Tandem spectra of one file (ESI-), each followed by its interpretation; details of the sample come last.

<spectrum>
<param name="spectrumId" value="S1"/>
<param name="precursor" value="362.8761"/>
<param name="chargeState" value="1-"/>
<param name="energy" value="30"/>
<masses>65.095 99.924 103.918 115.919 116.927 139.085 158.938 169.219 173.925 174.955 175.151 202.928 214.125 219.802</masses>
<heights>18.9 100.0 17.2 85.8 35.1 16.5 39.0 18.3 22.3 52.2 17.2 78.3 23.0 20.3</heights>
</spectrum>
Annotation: Reads as inorganic or metal-containing ion. Estimated probability 0.80. tR 11.4 min.

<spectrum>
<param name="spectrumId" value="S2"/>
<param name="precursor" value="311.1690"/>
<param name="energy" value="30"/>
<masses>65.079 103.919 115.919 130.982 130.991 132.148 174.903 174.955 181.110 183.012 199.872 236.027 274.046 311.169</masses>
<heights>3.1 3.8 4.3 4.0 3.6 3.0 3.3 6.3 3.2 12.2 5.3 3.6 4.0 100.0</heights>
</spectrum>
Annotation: Ion formula probably C17H27O3S-. A better scan would help confirm this. tR 11.5 min.

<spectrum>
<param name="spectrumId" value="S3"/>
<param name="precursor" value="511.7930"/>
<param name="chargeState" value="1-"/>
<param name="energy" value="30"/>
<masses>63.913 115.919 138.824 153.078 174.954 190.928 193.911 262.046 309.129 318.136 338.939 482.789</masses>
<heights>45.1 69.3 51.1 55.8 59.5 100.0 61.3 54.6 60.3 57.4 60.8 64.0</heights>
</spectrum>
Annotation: Reads as inorganic or metal-containing ion. Estimated probability 0.65. tR 11.5 min.

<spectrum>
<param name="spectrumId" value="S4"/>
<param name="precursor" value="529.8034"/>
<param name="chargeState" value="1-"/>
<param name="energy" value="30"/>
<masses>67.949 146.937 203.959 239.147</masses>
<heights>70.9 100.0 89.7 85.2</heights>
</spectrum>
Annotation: Reads as inorganic or metal-containing ion. Estimated probability 0.65. tR 11.5 min.

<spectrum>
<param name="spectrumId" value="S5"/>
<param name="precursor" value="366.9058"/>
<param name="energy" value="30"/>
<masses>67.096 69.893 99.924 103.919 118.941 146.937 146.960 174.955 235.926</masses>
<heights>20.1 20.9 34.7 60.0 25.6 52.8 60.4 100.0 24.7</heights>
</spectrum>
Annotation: Reads as inorganic or metal-containing ion. Estimated probability 0.80. tR 11.6 min.

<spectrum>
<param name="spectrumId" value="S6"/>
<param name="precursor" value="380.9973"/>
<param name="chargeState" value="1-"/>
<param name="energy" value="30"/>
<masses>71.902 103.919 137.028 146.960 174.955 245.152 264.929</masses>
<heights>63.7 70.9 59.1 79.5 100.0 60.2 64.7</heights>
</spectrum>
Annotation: Reads as inorganic or metal-containing ion. Estimated probability 0.65. tR 11.6 min.

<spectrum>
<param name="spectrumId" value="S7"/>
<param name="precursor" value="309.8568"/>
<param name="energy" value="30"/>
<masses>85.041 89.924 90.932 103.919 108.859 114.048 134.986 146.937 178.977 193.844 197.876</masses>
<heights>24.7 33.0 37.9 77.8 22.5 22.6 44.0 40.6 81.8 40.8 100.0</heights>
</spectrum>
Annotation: Reads as inorganic or metal-containing ion. Estimated probability 0.80. tR 11.7 min.

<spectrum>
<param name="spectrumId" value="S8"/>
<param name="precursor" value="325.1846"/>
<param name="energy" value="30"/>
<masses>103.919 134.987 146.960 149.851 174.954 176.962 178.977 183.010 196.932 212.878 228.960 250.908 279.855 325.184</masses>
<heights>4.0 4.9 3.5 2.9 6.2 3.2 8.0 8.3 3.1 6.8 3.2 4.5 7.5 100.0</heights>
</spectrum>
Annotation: Ion C18H29O3S-, likely [M-H]- of C18H30O3S; structure open. tR 12.0 min.

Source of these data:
Study organism: Reticulitermes speratus
Mass spectrometer: Q Exactive
Sample metadata: isolate: QF_MT552; tissue: Queen food; organism: Reticulitermes speratus
